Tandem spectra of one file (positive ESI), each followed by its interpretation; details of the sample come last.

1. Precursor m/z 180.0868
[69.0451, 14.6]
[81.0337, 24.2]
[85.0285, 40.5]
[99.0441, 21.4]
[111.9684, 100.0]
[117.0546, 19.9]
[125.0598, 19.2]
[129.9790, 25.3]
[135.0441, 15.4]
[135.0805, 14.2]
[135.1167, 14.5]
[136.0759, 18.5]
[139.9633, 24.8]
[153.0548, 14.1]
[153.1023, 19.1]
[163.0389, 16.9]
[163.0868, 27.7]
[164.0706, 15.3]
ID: Ion formula probably C6H14NO5+. Much of the strong signal is not assigned to this ion. RT 39 s.

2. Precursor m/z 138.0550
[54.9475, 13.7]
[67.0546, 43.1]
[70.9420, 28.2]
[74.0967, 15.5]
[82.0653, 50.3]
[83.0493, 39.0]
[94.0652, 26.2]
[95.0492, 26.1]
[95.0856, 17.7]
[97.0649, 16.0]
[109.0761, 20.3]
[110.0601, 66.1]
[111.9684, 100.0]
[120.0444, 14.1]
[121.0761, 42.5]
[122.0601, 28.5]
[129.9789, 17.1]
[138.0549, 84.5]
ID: The ion is C7H8NO2+. RT 49 s.

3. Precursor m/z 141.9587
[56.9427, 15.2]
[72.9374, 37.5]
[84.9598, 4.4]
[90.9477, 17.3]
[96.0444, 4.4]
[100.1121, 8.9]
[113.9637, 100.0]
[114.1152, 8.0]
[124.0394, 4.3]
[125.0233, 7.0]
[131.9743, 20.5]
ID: Reads as inorganic or metal-containing ion. Estimated probability 0.80. RT 60 s.

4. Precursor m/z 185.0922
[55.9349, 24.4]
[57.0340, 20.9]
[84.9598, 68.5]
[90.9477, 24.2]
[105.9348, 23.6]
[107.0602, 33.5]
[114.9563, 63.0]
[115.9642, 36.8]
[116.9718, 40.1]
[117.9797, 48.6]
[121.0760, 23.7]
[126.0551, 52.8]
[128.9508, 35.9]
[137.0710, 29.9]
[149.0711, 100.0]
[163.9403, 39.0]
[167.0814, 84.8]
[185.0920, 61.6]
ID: The ion is C8H13N2O3+. RT 45 s.

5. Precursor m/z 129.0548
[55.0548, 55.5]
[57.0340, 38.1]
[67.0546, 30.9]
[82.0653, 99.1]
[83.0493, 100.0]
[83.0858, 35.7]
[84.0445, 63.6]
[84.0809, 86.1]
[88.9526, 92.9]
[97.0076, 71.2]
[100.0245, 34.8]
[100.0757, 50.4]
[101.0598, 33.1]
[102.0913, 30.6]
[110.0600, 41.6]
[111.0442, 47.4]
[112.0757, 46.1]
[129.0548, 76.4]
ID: Losses from the precursor: H2O to 111.0442, CO to 101.0598, CH2O2 to 83.0493, C2H2O3 to 55.0548. Small ions: 111.0442 C6H7O2+, 101.0598 C5H9O2+, 84.0445 C4H6NO+, 83.0493 C5H7O+, 67.0546 C5H7+, 57.0340 C3H5O+, 55.0548 C4H7+. Commonly read as 84.0445 (glutamate or glutamine fragment), though other structures fit. RT 29 s.

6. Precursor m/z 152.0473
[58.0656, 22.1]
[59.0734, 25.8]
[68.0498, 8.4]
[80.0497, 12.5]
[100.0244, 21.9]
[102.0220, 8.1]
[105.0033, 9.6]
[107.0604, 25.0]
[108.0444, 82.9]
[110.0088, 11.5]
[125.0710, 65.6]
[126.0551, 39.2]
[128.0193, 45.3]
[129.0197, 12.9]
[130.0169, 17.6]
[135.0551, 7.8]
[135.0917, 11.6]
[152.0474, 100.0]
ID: Ion formula probably C6H11KNO+. Another ion of the same compound would help confirm this. Much of the strong signal is not assigned to this ion. RT 59 s.

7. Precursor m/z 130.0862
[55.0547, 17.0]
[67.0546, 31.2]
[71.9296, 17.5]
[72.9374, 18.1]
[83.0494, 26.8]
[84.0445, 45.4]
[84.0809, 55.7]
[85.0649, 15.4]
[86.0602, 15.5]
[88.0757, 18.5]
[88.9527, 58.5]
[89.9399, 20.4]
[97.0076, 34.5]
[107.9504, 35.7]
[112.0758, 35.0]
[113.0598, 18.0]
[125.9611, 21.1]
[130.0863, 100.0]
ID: Ion C6H12NO2+, likely [M+H]+ of C6H11NO2; structure open. Estimated probability 0.83. RT 60 s.
Peaks:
- m/z 55.0547 C4H7+ (loss of C2H5NO2)
- m/z 67.0546 C5H7+ (loss of CH5NO2)
- m/z 83.0494 C5H7O+ (loss of CH5NO)
- m/z 84.0445 C4H6NO+ (loss of C2H6O)
- m/z 84.0809 C5H10N+ (loss of CH2O2)
- m/z 85.0649 C5H9O+ (loss of CH3NO)
- m/z 86.0602 C4H8NO+ (loss of C2H4O)
- m/z 88.0757 C4H10NO+ (loss of C2H2O)
- m/z 112.0758 C6H10NO+ (loss of H2O)
- m/z 113.0598 C6H9O2+ (loss of NH3)
- m/z 130.0863 precursor

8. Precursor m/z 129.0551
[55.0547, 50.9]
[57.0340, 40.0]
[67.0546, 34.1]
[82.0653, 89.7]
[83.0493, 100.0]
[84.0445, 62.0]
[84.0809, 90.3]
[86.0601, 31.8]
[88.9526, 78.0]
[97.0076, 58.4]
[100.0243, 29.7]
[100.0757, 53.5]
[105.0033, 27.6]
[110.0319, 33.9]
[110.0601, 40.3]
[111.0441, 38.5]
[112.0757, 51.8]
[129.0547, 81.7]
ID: Losses from the precursor: H2O to 111.0441, CH2O2 to 83.0493, C2H2O3 to 55.0547. Small ions: 111.0441 C6H7O2+, 84.0445 C4H6NO+, 83.0493 C5H7O+, 67.0546 C5H7+, 57.0340 C3H5O+, 55.0547 C4H7+. Commonly read as 84.0445 (glutamate or glutamine fragment), though other structures fit. RT 61 s.

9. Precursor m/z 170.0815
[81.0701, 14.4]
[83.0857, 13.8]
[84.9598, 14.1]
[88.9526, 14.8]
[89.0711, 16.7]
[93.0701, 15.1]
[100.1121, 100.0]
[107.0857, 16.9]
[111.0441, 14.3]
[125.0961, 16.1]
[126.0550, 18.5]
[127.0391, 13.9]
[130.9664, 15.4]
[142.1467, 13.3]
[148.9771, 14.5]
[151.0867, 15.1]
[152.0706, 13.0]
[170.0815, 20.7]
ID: Ion formula probably C8H12NO3+. Much of the strong signal is not assigned to this ion. RT 45 s.

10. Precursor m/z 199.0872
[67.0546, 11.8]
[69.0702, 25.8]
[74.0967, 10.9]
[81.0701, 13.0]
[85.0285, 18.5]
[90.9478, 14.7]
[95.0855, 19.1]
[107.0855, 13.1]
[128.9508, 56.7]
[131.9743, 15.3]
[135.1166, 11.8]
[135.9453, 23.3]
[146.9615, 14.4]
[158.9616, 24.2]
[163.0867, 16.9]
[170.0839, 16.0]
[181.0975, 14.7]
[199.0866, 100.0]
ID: Small ions: 135.1166 C10H15+, 107.0855 C8H11+, 95.0855 C7H11+, 81.0701 C6H9+, 69.0702 C5H9+, 67.0546 C5H7+. RT 49 s.

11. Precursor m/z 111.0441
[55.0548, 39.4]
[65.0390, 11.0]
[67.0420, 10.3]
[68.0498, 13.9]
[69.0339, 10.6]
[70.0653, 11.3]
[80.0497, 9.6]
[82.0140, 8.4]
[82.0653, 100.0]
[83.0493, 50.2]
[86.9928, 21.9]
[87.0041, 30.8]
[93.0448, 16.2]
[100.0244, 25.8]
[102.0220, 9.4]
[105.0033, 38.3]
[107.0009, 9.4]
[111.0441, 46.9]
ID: Losses from the precursor: CO to 83.0493, C2H2O to 69.0339, CH2O2 to 65.0390. Small ions: 83.0493 C5H7O+, 69.0339 C4H5O+, 65.0390 C5H5+, 55.0548 C4H7+. RT 61 s.

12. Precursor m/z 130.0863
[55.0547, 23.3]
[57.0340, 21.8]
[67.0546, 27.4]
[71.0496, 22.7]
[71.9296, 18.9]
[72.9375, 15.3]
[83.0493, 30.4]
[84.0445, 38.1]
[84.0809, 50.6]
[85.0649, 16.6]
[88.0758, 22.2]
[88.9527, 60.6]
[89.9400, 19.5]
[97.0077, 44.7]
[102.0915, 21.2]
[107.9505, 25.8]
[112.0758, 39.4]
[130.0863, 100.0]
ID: Ion C6H12NO2+, likely [M+H]+ of C6H11NO2; structure open. Estimated probability 0.83. RT 27 s.
Peaks:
- m/z 55.0547 C4H7+ (loss of C2H5NO2)
- m/z 57.0340 C3H5O+ (loss of C3H7NO)
- m/z 67.0546 C5H7+ (loss of CH5NO2)
- m/z 71.0496 C4H7O+ (loss of C2H5NO)
- m/z 83.0493 C5H7O+ (loss of CH5NO)
- m/z 84.0445 C4H6NO+ (loss of C2H6O)
- m/z 84.0809 C5H10N+ (loss of CH2O2)
- m/z 85.0649 C5H9O+ (loss of CH3NO)
- m/z 88.0758 C4H10NO+ (loss of C2H2O)
- m/z 102.0915 C5H12NO+ (loss of CO)
- m/z 112.0758 C6H10NO+ (loss of H2O)
- m/z 130.0863 precursor

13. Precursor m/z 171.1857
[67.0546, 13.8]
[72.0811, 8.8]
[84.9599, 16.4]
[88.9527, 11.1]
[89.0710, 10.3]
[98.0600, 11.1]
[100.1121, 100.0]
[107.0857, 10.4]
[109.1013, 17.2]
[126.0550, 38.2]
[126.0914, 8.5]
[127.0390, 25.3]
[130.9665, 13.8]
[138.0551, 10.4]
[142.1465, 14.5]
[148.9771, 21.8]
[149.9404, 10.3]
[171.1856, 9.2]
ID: Ion C10H23N2+, likely [M+H]+ of C10H22N2; structure open. Much of the strong signal is not assigned to this ion. RT 39 s.

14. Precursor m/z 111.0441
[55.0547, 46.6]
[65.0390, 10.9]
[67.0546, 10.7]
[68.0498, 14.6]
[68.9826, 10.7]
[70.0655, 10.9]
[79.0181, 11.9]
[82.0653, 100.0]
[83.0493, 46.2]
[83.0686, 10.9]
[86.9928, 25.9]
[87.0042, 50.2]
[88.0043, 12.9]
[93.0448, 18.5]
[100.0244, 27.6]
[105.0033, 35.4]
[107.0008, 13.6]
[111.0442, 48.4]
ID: Losses from the precursor: CO to 83.0493, CH4O to 79.0181, CO2 to 67.0546, CH2O2 to 65.0390. Small ions: 83.0493 C5H7O+, 79.0181 C5H3O+, 67.0546 C5H7+, 65.0390 C5H5+, 55.0547 C4H7+. RT 31 s.

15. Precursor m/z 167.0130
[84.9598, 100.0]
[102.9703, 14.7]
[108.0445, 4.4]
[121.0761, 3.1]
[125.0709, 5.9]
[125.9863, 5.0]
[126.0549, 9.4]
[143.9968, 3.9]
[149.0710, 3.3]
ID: Reads as calcium adduct ion (CaC5H7N2O2+). Estimated probability 0.65. RT 31 s.

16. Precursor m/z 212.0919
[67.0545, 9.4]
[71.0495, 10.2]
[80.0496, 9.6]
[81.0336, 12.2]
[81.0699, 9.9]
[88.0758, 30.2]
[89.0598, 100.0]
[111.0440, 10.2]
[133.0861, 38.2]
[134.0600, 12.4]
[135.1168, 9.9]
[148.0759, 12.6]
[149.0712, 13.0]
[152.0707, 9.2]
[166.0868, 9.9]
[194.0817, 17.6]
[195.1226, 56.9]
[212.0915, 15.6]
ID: Ion C10H14NO4+, likely [M+H]+ of C10H13NO4; structure open. Estimated probability 0.82. RT 32 s.
Peaks:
- m/z 67.0545 C5H7+ (loss of C5H7NO4)
- m/z 71.0495 C4H7O+ (loss of C6H7NO3)
- m/z 80.0496 C5H6N+ (loss of C5H8O4)
- m/z 81.0336 C5H5O+ (loss of C5H9NO3)
- m/z 81.0699 C6H9+ (loss of C4H5NO4)
- m/z 88.0758 C4H10NO+ (loss of C6H4O3)
- m/z 89.0598 C4H9O2+ (loss of C6H5NO2)
- m/z 111.0440 C6H7O2+ (loss of C4H7NO2)
- m/z 134.0600 C8H8NO+ (loss of C2H6O3)
- m/z 148.0759 C9H10NO+ (loss of CH2O2 + H2O)
- m/z 152.0707 C8H10NO2+ (loss of C2H4O2)
- m/z 166.0868 C9H12NO2+ (loss of CH2O2)
- m/z 194.0817 C10H12NO3+ (loss of H2O)
- m/z 212.0915 precursor

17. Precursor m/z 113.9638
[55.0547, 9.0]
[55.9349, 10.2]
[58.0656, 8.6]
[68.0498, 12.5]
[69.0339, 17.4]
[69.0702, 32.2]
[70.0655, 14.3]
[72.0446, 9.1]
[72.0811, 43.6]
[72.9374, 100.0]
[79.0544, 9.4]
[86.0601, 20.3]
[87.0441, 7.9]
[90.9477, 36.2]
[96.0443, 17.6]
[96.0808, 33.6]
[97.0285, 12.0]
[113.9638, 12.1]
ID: Reads as iron adduct ion (FeC2H4NO+). This scan alone may not settle the call. Estimated probability 0.95. RT 52 s.

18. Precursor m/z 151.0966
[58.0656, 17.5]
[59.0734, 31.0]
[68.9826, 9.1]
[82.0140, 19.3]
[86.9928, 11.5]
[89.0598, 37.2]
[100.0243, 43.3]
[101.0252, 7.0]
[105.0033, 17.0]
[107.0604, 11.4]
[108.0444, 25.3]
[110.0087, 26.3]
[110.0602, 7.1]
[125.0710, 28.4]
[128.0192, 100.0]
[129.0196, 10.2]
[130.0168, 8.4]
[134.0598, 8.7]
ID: Ion formula probably C6H15O4+. Much of the strong signal is not assigned to this ion. RT 22 s.

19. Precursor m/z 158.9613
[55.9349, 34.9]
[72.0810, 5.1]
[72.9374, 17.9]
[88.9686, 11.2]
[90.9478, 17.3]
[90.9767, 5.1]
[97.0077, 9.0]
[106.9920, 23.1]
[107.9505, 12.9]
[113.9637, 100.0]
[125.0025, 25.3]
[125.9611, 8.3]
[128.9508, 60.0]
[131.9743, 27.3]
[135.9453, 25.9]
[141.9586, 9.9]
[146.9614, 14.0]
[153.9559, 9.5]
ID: Reads as inorganic or metal-containing ion. Estimated probability 0.80. RT 34 s.

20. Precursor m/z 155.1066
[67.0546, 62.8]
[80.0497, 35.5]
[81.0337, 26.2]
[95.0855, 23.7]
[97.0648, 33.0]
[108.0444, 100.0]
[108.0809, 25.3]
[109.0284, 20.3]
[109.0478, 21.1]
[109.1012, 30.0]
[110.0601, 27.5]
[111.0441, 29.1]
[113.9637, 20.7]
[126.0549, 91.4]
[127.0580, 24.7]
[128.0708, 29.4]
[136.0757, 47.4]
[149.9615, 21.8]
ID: Ion C9H15O2+, likely [M+H]+ of C9H14O2; structure open. Much of the strong signal is not assigned to this ion. RT 30 s.

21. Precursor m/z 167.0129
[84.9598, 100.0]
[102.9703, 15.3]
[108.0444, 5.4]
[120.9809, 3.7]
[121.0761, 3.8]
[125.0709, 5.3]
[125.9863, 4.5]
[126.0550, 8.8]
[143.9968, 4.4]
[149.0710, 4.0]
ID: Reads as calcium adduct ion (CaC5H7N2O2+). Estimated probability 0.65. RT 53 s.

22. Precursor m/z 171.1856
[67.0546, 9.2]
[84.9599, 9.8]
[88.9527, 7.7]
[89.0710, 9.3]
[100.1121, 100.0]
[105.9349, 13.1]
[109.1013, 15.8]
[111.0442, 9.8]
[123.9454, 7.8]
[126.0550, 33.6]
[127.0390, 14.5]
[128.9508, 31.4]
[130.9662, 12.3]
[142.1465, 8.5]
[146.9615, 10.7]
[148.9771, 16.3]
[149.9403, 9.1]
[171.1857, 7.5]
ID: Ion C10H23N2+, likely [M+H]+ of C10H22N2; structure open. Much of the strong signal is not assigned to this ion. RT 18 s.

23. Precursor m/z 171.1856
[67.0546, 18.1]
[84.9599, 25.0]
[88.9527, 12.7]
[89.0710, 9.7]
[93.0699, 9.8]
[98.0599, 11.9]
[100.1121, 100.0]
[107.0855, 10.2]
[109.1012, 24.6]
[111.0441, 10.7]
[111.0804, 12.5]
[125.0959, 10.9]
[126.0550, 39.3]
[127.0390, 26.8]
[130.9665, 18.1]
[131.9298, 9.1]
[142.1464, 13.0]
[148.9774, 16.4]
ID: Ion C10H23N2+, likely [M+H]+ of C10H22N2; structure open. Much of the strong signal is not assigned to this ion. RT 62 s.

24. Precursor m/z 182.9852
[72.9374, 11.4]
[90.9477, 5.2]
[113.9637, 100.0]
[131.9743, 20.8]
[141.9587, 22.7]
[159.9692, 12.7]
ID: Reads as inorganic or metal-containing ion. Estimated probability 0.80. RT 26 s.

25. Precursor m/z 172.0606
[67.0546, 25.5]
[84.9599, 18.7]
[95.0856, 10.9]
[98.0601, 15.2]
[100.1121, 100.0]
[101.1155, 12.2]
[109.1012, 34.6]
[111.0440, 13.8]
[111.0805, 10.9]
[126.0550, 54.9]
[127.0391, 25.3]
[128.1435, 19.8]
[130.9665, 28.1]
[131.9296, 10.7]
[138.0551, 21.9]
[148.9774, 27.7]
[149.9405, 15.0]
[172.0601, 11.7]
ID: The ion is C7H10NO4+. This scan alone may not settle the call. Much of the strong signal is not assigned to this ion. RT 35 s.

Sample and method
Acquired on: Q Exactive
Study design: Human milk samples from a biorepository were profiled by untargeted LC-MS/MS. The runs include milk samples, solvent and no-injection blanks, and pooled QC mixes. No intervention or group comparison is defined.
Method: no injection blank
Run type: blank
Tags: Human milk, Breastmilk
MassIVE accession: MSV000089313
